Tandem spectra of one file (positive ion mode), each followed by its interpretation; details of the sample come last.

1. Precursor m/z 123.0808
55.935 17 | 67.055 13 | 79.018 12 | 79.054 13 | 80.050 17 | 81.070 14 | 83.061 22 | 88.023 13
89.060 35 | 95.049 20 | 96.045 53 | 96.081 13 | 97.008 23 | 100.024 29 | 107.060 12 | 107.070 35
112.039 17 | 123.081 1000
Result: Likely formula C8H10O ([M+H]+, ion C8H11O+). tR 51 s.

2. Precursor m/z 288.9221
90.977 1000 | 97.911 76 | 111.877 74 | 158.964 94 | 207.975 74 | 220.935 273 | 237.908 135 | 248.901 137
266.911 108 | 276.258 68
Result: Likely inorganic or metal-containing ion. (p = 0.80). tR 57 s.

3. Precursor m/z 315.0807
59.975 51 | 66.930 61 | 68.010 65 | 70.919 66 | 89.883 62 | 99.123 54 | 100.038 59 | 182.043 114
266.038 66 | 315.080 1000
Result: Tentatively EDTA, O=C(O)CN(CCN(CC(=O)O)CC(=O)O)CC(=O)O (C10H16N2O8, [M+Na]+). tR 58 s.

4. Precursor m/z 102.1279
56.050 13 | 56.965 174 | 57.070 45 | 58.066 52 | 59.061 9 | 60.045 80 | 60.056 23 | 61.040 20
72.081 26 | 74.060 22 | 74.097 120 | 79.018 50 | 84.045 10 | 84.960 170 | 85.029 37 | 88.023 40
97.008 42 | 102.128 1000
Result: Likely formula C6H15N ([M+H]+, ion C6H16N+). tR 39 s.

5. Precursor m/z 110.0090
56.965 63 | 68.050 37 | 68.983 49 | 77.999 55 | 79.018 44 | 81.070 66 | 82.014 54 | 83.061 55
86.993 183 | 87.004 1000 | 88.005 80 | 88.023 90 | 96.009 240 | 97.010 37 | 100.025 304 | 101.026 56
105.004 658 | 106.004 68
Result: Likely magnesium adduct ion: MgC3H4NO2+. (p = 0.94). tR 60 s.

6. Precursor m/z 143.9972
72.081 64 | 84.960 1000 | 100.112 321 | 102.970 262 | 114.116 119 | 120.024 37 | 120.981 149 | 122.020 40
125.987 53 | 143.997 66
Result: Not annotated. tR 40 s.

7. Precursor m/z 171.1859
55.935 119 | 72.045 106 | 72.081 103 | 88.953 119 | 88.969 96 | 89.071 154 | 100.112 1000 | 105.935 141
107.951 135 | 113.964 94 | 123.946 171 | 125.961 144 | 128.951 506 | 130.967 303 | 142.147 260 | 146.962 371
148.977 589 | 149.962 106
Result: Likely formula C10H22N2 ([M+H]+, ion C10H23N2+). Much of the strong signal is not assigned to this ion. tR 53 s.

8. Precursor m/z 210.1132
58.066 96 "C3H8N+" | 60.081 156 "C3H10N+" | 77.904 56 | 80.948 345 | 82.945 65 | 90.986 62 | 94.062 51 | 101.012 54
107.086 51 "C8H11+" | 115.889 55 | 125.096 55 "C8H13O+" | 126.955 60 | 151.039 424 "C8H7O3+" | 161.123 53 | 167.909 74 | 169.046 54
192.102 293 "C11H14NO2+" | 210.113 1000 "C11H16NO3+ precursor"
Result: Composition C11H16NO3+; not identified further. This scan alone may not settle the call. (p = 0.94). tR 42 s.

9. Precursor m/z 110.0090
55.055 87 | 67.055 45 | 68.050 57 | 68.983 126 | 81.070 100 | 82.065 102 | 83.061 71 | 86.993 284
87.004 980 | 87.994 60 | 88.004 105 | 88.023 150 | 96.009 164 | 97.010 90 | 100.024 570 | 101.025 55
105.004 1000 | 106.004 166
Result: Likely magnesium adduct ion: MgC3H4NO2+. (p = 0.88). tR 39 s.

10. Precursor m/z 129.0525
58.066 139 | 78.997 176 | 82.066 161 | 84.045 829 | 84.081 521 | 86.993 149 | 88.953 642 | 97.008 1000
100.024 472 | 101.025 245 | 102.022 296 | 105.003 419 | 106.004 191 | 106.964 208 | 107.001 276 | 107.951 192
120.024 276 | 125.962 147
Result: By mass alone: 84.045 C4H6NO+. Often a marker: 84.045 (glutamate or glutamine fragment); isomers are possible. tR 52 s.

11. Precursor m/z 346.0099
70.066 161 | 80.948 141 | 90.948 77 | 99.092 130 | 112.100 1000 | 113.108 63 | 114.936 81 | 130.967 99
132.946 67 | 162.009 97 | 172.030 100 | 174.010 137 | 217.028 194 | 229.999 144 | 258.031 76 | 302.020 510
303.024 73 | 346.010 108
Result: Precursor loses CO2 to 302.020. By mass alone: 113.108 C6H13N2+, 99.092 C5H11N2+, 70.066 C4H8N+. Often a marker: 70.066 (proline immonium); isomers are possible. tR 46 s.

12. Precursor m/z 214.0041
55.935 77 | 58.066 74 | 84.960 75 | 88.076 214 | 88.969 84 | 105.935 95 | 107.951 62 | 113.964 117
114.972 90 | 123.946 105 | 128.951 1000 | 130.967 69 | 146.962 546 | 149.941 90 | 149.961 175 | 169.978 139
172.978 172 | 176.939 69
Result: Likely inorganic or metal-containing ion. (p = 0.80). tR 42 s.

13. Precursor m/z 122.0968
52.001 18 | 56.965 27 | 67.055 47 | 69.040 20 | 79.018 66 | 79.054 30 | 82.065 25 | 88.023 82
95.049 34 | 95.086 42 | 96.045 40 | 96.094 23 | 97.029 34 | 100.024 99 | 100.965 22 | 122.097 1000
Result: Tentative composition C8H12N+. The call may need more than this one scan. tR 44 s.

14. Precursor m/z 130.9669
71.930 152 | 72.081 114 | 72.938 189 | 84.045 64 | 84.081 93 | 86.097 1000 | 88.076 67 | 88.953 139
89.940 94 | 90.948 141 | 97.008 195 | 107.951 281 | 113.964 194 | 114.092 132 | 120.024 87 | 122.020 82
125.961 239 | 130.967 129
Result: Likely iron adduct ion: FeC2H5NO2+. (p = 0.97). tR 57 s.

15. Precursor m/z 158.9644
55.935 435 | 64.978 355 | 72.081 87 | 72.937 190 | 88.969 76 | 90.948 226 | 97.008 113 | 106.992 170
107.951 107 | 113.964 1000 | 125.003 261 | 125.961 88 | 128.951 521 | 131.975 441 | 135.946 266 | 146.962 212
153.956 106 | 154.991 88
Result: Likely inorganic or metal-containing ion. (p = 0.80). tR 53 s.

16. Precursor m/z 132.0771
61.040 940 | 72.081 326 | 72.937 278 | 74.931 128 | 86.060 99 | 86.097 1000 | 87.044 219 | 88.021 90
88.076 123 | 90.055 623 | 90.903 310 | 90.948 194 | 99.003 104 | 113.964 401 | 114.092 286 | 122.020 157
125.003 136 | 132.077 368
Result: Composition C4H10N3O2+; not identified further. This scan alone may not settle the call. Much of the strong signal is not assigned to this ion. tR 41 s.

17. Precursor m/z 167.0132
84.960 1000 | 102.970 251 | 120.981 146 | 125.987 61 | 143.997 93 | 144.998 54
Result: Likely inorganic or metal-containing ion. (p = 0.80). tR 48 s.

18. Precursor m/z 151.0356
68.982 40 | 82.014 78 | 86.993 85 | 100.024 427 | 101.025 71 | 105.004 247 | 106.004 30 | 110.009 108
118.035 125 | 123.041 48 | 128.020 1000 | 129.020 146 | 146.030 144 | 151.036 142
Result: Likely magnesium adduct ion: MgC5H7N2O2+. (p = 0.79). tR 57 s.

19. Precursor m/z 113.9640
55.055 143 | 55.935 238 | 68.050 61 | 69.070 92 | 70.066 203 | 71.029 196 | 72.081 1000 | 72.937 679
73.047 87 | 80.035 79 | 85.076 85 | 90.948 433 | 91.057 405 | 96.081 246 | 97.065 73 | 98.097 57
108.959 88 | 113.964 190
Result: Likely iron adduct ion: FeC2H4NO+. This scan alone may not settle the call. (p = 0.95). tR 51 s.

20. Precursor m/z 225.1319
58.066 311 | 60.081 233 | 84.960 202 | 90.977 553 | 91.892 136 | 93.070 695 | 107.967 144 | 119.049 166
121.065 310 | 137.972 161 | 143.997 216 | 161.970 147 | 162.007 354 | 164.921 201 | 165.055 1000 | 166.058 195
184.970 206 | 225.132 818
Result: Composition C12H18NO3+; not identified further. The selected precursor is its M+1 isotope peak. tR 42 s.

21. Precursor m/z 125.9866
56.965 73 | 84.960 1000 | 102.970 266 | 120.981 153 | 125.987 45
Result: Likely calcium adduct ion: CaC3H4NO2+. (p = 0.65). tR 52 s.

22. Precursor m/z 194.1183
58.066 143 "C3H8N+" | 89.060 116 | 103.956 40 | 125.965 38 | 126.973 37 | 128.951 43 | 130.017 84 | 131.952 55
135.044 488 "C8H7O2+" | 136.048 44 | 141.971 95 | 142.979 57 | 149.060 59 "C9H9O2+" | 149.962 103 | 170.973 195 | 172.978 79
176.071 35 | 194.118 1000 "C11H16NO2+ precursor"
Result: Tentative composition C11H16NO2+. (p = 0.66). tR 61 s.
Candidates for C11H16NO2 [M]+, with the chance of each: (3-carboxyphenyl)methyl-trimethylazanium, C[N+](C)(C)Cc1cccc(C(=O)O)c1: 0.47 | (4-carboxyphenyl)methyl-trimethylazanium, C[N+](C)(C)Cc1ccc(C(=O)O)cc1: 0.05 | something else: 0.48

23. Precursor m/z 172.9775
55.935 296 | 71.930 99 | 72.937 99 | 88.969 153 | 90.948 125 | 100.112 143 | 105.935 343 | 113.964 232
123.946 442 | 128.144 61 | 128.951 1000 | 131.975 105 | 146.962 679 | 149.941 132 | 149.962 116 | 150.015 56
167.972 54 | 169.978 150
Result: Likely inorganic or metal-containing ion. (p = 0.80). tR 44 s.

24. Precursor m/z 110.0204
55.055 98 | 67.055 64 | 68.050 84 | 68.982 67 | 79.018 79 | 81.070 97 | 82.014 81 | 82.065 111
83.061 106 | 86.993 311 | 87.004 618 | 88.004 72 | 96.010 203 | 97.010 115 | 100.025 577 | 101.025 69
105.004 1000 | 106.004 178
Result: Likely magnesium adduct ion: MgC2H4N3O+. (p = 0.65). tR 50 s.

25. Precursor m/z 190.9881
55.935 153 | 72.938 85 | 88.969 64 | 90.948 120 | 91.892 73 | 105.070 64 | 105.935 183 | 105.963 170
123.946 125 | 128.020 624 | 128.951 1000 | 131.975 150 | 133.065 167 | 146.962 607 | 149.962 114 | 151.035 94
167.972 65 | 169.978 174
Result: Likely inorganic or metal-containing ion. (p = 0.80). tR 45 s.

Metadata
Acquired on: Q Exactive
Run type: blank
Study: Nicotine Feeding Response Metabolomics
